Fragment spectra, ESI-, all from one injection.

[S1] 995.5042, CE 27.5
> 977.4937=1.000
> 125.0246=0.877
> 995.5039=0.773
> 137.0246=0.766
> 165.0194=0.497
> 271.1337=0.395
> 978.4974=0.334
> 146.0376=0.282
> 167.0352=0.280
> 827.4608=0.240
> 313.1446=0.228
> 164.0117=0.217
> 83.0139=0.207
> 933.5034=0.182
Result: Mass differences fit H2O to 977.4937. Small ions: 125.0246 C6H5O3-, 83.0139 C4H3O2-.

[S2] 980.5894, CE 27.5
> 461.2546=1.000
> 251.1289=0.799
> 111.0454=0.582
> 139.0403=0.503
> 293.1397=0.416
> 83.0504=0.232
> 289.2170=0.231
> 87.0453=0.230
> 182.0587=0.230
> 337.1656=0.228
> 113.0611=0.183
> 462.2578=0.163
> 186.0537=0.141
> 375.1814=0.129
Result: Small ions: 139.0403 C7H7O3-, 113.0611 C6H9O2-, 111.0454 C6H7O2-, 87.0453 C4H7O2-, 83.0504 C5H7O-.

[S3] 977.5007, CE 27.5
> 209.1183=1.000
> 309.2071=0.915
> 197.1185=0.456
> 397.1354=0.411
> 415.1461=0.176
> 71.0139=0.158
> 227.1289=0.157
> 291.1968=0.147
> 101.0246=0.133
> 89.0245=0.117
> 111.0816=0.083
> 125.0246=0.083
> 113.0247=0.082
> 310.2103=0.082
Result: Small ions: 125.0246 C6H5O3-, 113.0247 C5H5O3-, 111.0816 C7H11O-, 101.0246 C4H5O3-, 89.0245 C3H5O3-, 71.0139 C3H3O2-.

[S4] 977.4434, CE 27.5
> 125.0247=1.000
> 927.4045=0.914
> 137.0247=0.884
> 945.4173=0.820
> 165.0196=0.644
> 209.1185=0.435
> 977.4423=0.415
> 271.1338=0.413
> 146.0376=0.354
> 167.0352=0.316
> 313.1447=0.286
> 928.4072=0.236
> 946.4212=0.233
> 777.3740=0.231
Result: Mass differences fit CH4O to 945.4173. Small ions: 125.0247 C6H5O3-.

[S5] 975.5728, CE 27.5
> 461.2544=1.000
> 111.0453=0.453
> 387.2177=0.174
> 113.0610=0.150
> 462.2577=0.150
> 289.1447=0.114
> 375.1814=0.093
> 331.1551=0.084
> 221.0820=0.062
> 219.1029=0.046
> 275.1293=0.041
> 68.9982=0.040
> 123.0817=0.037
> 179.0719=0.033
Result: Small ions: 113.0610 C6H9O2-, 111.0453 C6H7O2-.

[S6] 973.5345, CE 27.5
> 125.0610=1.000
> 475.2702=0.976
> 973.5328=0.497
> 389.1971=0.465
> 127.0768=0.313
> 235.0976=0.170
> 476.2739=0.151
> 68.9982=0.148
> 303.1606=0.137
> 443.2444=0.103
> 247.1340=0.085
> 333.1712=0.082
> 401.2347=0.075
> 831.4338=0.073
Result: Small ions: 127.0768 C7H11O2-, 125.0610 C7H9O2-.

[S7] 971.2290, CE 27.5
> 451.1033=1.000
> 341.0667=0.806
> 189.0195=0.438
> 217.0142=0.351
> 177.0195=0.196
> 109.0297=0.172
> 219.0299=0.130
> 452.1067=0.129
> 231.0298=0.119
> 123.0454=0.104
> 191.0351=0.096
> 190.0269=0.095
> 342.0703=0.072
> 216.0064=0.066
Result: Small ions: 123.0454 C7H7O2-, 109.0297 C6H5O2-.

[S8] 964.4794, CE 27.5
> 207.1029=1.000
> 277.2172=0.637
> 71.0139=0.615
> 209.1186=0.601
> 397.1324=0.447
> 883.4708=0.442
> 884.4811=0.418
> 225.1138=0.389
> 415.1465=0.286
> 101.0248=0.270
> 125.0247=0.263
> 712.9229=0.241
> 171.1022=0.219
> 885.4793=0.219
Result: Small ions: 125.0247 C6H5O3-, 101.0248 C4H5O3-, 71.0139 C3H3O2-.

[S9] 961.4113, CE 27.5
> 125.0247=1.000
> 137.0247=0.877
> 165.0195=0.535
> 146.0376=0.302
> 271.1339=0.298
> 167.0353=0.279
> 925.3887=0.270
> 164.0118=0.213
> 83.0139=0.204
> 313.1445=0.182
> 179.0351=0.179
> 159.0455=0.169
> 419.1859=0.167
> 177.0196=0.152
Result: Small ions: 125.0247 C6H5O3-, 83.0139 C4H3O2-.

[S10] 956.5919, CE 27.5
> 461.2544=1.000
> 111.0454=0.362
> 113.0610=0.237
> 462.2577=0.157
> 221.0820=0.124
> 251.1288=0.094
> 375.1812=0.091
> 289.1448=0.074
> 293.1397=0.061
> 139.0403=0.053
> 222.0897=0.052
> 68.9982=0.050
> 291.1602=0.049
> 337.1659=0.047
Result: [M+HCOO]- of C49H85NO14; best candidate, uncertain: Ossamycin, CCC(O)CC1CCCC2(CC3OC(=O)C=CC(C)(O)C(O)C(C)C(O)C(OC4CCC(N(C)C)C(C)O4)C(O)C(C)(O)CCCCCC=CC4CC(C)(C)OC4(O)CC(O2)C3C)O1.
Ranked candidates for C49H85NO14 [M+HCOO]-: Ossamycin, CCC(O)CC1CCCC2(CC3OC(=O)C=CC(C)(O)C(O)C(C)C(O)C(OC4CCC(N(C)C)C(C)O4)C(O)C(C)(O)CCCCCC=CC4CC(C)(C)OC4(O)CC(O2)C3C)O1: 68% | none of these: 32%

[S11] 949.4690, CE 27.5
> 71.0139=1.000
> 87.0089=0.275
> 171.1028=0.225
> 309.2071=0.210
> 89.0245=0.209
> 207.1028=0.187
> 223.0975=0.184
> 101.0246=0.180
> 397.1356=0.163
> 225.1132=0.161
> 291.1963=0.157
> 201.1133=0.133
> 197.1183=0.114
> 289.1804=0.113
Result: Small ions: 171.1028 C9H15O3-, 101.0246 C4H5O3-, 89.0245 C3H5O3-, 87.0089 C3H3O3-, 71.0139 C3H3O2-.

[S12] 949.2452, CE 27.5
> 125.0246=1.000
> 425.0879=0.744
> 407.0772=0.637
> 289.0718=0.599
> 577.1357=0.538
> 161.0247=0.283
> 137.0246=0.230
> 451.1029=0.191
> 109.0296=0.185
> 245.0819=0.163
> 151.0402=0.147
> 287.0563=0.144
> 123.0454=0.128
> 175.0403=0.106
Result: Small ions: 125.0246 C6H5O3-, 123.0454 C7H7O2-, 109.0296 C6H5O2-.

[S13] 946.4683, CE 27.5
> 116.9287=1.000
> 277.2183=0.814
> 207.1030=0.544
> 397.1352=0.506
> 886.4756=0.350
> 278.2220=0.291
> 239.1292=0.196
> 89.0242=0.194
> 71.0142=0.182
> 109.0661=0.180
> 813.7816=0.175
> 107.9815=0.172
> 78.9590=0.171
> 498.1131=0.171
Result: Small ions: 109.0661 C7H9O-, 89.0242 C3H5O3-, 71.0142 C3H3O2-.

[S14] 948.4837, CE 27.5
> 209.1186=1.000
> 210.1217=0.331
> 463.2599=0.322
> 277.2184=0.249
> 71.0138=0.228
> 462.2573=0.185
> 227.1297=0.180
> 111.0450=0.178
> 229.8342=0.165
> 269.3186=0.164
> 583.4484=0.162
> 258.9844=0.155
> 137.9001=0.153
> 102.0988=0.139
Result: Small ions: 111.0450 C6H7O2-, 71.0138 C3H3O2-.

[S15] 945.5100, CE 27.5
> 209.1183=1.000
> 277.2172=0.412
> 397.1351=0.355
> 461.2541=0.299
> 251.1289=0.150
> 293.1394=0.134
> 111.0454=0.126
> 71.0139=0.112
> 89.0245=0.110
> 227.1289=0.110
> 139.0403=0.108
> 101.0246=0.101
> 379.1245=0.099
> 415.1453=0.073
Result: Small ions: 139.0403 C7H7O3-, 111.0454 C6H7O2-, 101.0246 C4H5O3-, 89.0245 C3H5O3-, 71.0139 C3H3O2-.

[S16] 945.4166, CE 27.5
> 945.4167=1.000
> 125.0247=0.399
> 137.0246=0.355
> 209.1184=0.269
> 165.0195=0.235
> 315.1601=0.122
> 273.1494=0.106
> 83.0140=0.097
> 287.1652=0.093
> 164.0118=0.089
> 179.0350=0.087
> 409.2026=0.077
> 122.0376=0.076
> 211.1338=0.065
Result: Small ions: 125.0247 C6H5O3-, 83.0140 C4H3O2-.

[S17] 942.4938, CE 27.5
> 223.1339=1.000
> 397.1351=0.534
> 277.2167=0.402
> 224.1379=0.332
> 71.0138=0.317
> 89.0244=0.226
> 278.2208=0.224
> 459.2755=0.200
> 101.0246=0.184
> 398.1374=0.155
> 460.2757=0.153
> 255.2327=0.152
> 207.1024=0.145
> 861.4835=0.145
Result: Small ions: 101.0246 C4H5O3-, 89.0244 C3H5O3-, 71.0138 C3H3O2-.

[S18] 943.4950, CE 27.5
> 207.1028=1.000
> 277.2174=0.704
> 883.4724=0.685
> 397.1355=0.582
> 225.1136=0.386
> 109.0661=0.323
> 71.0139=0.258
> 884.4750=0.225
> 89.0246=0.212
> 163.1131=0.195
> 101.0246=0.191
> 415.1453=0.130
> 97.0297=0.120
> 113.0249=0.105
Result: Tentative composition C47H75O19-.

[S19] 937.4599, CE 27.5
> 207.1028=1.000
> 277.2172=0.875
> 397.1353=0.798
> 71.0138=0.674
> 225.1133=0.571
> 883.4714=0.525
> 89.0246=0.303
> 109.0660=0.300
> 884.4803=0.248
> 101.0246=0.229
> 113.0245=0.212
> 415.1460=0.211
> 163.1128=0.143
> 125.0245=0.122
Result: Small ions: 163.1128 C11H15O-, 125.0245 C6H5O3-, 113.0245 C5H5O3-, 109.0660 C7H9O-, 101.0246 C4H5O3-, 89.0246 C3H5O3-, 71.0138 C3H3O2-.

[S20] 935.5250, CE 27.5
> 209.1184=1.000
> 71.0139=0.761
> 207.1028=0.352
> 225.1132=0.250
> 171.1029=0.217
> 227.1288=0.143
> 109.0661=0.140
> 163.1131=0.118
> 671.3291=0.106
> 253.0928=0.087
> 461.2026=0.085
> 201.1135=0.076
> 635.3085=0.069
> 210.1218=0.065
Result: Small ions: 171.1029 C9H15O3-, 163.1131 C11H15O-, 109.0661 C7H9O-, 71.0139 C3H3O2-.

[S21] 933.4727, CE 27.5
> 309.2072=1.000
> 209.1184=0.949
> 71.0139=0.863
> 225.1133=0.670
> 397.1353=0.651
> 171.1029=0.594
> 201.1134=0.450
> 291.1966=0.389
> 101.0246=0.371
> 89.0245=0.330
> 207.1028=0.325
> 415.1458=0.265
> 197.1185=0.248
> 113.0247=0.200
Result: Tentative composition C45H73O20-.

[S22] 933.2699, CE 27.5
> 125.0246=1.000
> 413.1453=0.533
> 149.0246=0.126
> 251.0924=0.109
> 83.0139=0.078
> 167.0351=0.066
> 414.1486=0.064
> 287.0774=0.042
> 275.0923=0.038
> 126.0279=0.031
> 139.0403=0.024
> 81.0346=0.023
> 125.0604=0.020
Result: Small ions: 125.0246 C6H5O3-, 83.0139 C4H3O2-.

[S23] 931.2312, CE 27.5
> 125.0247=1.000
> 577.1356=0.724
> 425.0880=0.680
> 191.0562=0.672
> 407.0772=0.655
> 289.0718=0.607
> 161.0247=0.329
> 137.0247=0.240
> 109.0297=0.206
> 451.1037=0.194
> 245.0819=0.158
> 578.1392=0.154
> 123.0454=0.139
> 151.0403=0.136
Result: Likely formula C45H42O19 ([M+HCOO]-, ion C46H43O21-).

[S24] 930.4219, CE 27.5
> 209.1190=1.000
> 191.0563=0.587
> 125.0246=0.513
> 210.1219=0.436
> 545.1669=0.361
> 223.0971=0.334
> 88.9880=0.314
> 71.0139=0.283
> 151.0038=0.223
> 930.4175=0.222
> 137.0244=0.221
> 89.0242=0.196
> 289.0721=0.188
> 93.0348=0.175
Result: Small ions: 125.0246 C6H5O3-, 93.0348 C6H5O-, 89.0242 C3H5O3-, 71.0139 C3H3O2-.

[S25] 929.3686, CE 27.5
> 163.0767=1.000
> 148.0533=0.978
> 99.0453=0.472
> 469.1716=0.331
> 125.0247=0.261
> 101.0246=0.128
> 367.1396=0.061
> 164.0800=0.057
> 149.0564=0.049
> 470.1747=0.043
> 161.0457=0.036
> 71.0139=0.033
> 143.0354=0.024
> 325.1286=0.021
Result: Small ions: 125.0247 C6H5O3-, 101.0246 C4H5O3-, 99.0453 C5H7O2-.

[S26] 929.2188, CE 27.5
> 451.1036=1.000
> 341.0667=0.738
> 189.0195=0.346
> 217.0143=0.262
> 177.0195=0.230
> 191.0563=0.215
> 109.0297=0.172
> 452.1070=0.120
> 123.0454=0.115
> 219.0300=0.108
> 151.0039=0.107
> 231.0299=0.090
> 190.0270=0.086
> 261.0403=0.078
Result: Small ions: 123.0454 C7H7O2-, 109.0297 C6H5O2-.

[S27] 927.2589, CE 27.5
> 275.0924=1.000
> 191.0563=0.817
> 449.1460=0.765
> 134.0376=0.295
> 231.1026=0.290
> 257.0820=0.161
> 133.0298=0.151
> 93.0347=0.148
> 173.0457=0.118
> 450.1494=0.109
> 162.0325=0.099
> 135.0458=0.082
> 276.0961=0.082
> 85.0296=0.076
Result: Small ions: 93.0347 C6H5O-, 85.0296 C4H5O2-.

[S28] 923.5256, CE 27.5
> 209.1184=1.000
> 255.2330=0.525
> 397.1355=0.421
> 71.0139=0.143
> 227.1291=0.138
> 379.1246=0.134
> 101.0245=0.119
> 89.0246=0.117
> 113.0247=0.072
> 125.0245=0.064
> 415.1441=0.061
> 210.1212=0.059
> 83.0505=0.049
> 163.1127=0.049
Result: Small ions: 125.0245 C6H5O3-, 113.0247 C5H5O3-, 101.0245 C4H5O3-, 89.0246 C3H5O3-, 71.0139 C3H3O2-.

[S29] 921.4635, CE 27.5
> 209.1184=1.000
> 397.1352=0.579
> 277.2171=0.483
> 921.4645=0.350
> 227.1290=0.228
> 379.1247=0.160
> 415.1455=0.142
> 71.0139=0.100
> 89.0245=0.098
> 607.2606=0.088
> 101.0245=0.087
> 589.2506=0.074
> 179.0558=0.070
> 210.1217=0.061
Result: Small ions: 101.0245 C4H5O3-, 89.0245 C3H5O3-, 71.0139 C3H3O2-.

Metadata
Study organism: Hypericum longistylum
Acquired on: Q Exactive
Study: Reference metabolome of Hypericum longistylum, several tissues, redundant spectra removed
